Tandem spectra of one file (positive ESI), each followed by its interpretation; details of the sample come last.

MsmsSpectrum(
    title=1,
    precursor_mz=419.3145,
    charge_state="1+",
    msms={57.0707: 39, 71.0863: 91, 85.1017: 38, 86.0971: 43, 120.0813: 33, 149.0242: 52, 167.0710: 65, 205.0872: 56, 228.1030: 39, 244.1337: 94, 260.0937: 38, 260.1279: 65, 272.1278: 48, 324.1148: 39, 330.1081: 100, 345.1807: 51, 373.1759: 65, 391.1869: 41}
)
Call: By mass alone: 86.0971 C5H12N+, 71.0863 C5H11+, 57.0707 C4H9+. Often a marker: 86.0971 (leucine or isoleucine immonium); isomers are possible. It comes off at 10.9 min.

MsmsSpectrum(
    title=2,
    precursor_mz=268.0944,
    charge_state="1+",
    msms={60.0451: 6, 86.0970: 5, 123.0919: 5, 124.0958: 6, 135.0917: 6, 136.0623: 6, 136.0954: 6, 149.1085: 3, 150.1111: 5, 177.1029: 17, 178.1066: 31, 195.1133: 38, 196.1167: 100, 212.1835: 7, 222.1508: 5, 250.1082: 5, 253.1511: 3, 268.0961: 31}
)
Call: Tentative composition C14H15NNaO3+. Another ion of the same compound would help confirm this. Much of the strong signal is not assigned to this ion. It comes off at 10.9 min.

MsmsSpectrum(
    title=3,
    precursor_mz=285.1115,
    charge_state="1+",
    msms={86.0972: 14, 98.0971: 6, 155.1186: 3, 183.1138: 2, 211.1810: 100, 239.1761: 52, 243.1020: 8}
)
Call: By mass alone: 98.0971 C6H12N+, 86.0972 C5H12N+. It comes off at 10.9 min.

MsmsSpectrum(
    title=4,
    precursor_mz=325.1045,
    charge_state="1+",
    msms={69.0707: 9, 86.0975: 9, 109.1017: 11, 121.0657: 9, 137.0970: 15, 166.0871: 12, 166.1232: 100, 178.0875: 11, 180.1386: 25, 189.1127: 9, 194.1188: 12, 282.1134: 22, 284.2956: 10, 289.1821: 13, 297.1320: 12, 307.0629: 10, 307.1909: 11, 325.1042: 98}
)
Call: By mass alone: 166.1232 C10H16NO+, 137.0970 C9H13O+, 109.1017 C8H13+. It comes off at 10.9 min.

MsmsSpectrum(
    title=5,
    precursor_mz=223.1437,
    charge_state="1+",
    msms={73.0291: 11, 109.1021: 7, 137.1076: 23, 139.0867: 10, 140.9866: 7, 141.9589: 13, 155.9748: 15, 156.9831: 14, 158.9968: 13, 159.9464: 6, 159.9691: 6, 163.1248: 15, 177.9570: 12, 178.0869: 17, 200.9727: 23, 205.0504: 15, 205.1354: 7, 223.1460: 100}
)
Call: Tentative composition C12H19N2O2+. It comes off at 10.9 min.

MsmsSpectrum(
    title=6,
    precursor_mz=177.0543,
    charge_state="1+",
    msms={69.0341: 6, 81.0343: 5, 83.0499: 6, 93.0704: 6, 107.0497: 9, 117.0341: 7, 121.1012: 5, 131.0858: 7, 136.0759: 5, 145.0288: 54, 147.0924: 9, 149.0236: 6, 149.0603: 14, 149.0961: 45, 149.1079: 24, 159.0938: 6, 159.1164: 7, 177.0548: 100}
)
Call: C10H9O3+; most likely C10H8O3 as [M+H]+. No structure assigned. It comes off at 10.9 min.

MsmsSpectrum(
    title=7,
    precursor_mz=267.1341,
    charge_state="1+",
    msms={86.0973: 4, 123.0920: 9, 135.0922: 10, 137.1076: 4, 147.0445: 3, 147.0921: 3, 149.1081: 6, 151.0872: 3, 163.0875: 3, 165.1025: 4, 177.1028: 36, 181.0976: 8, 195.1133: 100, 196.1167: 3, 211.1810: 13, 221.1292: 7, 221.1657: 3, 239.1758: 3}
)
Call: Tentative composition C13H19N2O4+. Estimated probability 0.62. It comes off at 10.9 min.

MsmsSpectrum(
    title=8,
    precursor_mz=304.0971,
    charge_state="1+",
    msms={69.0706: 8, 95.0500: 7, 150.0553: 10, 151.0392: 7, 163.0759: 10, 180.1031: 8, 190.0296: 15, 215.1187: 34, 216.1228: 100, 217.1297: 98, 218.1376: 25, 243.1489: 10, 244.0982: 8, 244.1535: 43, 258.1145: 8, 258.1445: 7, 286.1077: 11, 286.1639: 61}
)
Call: By mass alone: 95.0500 C6H7O+, 69.0706 C5H9+. It comes off at 10.9 min.

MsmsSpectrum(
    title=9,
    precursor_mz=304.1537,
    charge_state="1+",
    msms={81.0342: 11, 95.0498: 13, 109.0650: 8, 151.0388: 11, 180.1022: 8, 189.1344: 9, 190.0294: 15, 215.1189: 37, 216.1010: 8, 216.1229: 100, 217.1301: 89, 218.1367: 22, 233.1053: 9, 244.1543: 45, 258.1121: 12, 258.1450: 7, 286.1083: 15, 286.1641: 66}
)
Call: Mass differences fit C2H6O to 258.1121. By mass alone: 109.0650 C7H9O+, 95.0498 C6H7O+, 81.0342 C5H5O+. It comes off at 11.0 min.

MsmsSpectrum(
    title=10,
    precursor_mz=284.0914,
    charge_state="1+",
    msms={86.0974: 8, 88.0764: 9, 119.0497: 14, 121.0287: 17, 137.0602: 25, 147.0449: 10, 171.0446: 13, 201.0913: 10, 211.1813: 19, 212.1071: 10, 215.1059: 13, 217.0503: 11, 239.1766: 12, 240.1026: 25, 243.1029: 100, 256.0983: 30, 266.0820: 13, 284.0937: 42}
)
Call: Tentative composition C16H14NO4+. Estimated probability 0.82. It comes off at 11.0 min.

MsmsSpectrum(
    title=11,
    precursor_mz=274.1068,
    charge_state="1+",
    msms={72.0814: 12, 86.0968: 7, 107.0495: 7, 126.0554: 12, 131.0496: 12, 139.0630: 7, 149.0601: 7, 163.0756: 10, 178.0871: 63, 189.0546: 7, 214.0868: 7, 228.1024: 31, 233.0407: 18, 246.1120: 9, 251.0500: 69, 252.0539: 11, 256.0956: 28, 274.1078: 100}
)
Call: Tentative composition C15H16NO4+. Estimated probability 0.84. It comes off at 11.0 min.

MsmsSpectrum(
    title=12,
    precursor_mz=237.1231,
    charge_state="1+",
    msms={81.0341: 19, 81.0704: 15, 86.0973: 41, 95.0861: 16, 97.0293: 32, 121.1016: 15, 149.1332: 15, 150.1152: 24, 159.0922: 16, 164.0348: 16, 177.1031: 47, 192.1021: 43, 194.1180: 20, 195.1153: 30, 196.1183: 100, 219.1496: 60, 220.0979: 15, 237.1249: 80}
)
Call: C12H17N2O3+; most likely C12H16N2O3 as [M+H]+. No structure assigned. Estimated probability 0.78. It comes off at 11.0 min.

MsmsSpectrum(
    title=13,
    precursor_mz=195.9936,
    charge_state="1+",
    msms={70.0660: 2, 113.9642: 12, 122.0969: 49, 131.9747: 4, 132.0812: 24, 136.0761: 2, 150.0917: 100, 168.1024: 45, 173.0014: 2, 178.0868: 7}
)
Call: Unassigned. It comes off at 11.0 min.

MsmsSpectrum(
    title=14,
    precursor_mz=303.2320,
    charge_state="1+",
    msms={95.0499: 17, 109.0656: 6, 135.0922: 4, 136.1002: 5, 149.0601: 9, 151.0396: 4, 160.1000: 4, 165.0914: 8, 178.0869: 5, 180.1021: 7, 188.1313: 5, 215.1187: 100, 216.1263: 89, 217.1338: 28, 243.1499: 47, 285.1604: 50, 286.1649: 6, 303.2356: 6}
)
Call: By mass alone: 109.0656 C7H9O+, 95.0499 C6H7O+. It comes off at 11.0 min.

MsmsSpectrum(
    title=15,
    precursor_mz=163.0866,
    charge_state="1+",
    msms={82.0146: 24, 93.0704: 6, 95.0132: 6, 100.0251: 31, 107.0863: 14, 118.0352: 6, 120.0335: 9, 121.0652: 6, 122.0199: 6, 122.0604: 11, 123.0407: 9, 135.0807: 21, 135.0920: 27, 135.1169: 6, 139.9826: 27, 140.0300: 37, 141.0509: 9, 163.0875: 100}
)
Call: Tentative composition C9H11N2O+. It comes off at 11.0 min.

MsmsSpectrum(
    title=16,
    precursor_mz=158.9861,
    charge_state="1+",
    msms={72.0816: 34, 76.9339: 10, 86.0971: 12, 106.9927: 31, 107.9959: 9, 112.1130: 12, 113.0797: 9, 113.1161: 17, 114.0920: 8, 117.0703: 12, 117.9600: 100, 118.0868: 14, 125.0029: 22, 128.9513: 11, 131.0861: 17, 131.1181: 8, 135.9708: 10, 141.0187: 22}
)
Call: No confident match or formula. It comes off at 11.1 min.

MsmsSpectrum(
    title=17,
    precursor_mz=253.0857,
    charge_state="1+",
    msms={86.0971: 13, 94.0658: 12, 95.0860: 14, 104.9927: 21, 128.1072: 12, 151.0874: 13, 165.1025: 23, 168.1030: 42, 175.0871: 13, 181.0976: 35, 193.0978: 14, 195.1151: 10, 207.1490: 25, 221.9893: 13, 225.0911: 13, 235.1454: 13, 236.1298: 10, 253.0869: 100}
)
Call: Mass differences fit CO to 225.0911. By mass alone: 151.0874 C8H11N2O+, 95.0860 C7H11+, 86.0971 C5H12N+. Often a marker: 86.0971 (leucine or isoleucine immonium); isomers are possible. It comes off at 11.1 min.

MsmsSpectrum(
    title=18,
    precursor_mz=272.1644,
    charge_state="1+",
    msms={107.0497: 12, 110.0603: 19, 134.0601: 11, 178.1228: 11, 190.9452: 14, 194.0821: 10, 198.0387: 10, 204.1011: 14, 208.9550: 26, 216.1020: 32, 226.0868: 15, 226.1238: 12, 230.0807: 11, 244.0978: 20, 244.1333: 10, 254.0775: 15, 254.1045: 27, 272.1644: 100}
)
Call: C17H22NO2+; most likely C17H21NO2 as [M+H]+. No structure assigned. It comes off at 11.1 min.

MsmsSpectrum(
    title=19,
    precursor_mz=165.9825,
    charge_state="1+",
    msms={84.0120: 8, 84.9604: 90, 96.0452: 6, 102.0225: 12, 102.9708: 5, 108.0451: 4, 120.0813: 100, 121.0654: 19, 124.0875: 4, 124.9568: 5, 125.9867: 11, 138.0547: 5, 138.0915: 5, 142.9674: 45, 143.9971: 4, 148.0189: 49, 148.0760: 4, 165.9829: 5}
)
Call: Not annotated. It comes off at 11.1 min.

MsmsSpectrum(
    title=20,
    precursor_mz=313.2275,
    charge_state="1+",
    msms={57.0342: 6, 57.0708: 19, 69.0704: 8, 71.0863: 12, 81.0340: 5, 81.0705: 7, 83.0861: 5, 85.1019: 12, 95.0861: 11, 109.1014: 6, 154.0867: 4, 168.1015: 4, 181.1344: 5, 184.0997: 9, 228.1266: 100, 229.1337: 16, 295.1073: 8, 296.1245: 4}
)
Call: Candidate ion formulas, none certain: C20H29N2O+ (75% of fragment height). By mass alone: 95.0861 C7H11+, 85.1019 C6H13+, 71.0863 C5H11+. It comes off at 11.2 min.

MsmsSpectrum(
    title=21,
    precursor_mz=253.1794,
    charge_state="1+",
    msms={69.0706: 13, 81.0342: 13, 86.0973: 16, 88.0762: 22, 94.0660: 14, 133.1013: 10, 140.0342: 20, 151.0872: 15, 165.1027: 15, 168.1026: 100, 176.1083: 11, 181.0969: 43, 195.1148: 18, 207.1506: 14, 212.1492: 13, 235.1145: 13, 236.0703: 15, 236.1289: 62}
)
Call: By mass alone: 88.0762 C4H10NO+, 86.0973 C5H12N+, 81.0342 C5H5O+. Often a marker: 86.0973 (leucine or isoleucine immonium); isomers are possible. It comes off at 11.2 min.

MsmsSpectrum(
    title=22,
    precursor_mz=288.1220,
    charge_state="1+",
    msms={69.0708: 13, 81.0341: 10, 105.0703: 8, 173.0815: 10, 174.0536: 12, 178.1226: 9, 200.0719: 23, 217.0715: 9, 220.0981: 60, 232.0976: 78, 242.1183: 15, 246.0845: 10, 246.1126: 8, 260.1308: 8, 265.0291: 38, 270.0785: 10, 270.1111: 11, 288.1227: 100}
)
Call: Mass differences fit C2H2O to 246.1126, CH2O2 to 242.1183. By mass alone: 105.0703 C8H9+, 81.0341 C5H5O+. It comes off at 11.2 min.

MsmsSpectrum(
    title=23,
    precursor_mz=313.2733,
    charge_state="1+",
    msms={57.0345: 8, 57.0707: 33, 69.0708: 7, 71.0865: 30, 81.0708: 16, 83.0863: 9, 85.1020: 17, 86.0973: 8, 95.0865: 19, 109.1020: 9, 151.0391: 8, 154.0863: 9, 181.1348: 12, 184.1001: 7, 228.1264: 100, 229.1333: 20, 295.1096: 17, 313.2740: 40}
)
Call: Tentative composition C19H37O3+. It comes off at 11.2 min.

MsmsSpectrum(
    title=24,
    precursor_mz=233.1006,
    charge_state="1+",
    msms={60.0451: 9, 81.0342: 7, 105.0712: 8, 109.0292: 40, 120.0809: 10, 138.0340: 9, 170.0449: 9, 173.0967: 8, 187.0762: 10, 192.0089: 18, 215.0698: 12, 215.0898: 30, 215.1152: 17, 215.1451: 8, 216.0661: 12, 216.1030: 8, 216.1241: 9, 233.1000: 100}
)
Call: By mass alone: 81.0342 C5H5O+, 60.0451 C2H6NO+. It comes off at 11.2 min.

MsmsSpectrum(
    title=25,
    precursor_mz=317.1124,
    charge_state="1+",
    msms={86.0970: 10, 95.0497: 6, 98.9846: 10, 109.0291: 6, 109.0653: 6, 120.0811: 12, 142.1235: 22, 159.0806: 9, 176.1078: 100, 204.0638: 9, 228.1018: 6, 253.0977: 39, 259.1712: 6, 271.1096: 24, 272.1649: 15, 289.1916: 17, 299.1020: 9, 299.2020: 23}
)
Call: C16H17N2O5+; most likely C16H16N2O5 as [M+H]+. No structure assigned. Estimated probability 0.82. It comes off at 11.2 min.

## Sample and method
Source given for the study: cereal vinegar sediment (food)
MS platform: Q Exactive HF-X
Material: cereal vinegar sediment
Method: positive mode, HSS T3, Q Exactive HF-X
Extract: 80% methanol
Data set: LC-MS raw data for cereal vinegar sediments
